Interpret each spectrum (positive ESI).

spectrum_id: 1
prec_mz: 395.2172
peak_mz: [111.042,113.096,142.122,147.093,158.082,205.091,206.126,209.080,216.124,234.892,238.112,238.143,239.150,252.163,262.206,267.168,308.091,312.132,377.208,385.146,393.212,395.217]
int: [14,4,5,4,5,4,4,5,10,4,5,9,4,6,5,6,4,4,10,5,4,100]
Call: Small ions: 113.096 C7H13O+. Retention time: 122 s.

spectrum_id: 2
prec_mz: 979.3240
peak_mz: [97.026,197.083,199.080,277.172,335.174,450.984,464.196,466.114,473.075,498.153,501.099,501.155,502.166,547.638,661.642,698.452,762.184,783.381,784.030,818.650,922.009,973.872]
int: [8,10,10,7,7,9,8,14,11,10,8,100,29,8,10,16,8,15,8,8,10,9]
annotation: ["C3H6NaO2+",null,"C6H15O7+",null,null,null,null,null,null,null,null,null,null,null,null,null,null,null,null,null,null,null]
Call: Tentative composition C40H60NaO26+. Confidence 0.56. Retention time: 126 s.

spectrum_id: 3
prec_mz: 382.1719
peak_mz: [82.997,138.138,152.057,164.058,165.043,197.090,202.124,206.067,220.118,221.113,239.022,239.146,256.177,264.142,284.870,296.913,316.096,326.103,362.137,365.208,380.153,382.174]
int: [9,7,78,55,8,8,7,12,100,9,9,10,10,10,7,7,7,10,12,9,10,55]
annotation: ["H3O5+",null,"C5H6N5O+","C8H8N2O2+•",null,null,null,"C8H8N5O2+",null,"C8H17N2O5+",null,null,null,null,null,null,null,null,null,null,null,"C16H24N5O6+ (precursor)"]
Call: Tentative composition C16H24N5O6+. Confidence 0.68. Retention time: 140 s.
Ranked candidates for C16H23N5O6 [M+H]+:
- Zeatin-o-glucoside, CC(=CCNc1ncnc2nc[nH]c12)COC1OC(CO)C(O)C(O)C1O: 0.10
- not listed: 0.90

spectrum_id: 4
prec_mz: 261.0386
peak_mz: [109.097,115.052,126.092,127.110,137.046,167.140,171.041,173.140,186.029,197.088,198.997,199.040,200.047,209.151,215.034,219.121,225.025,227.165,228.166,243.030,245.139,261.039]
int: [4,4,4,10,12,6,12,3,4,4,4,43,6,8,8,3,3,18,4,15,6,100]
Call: Tentative composition C13H9O6+. Retention time: 166 s.

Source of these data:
Sample origin: Homo sapiens
Mass spectrometer: maXis
Sample: material: feces
Title: Danone fermentation study
Tags: fecal, fermentation, fermented foods
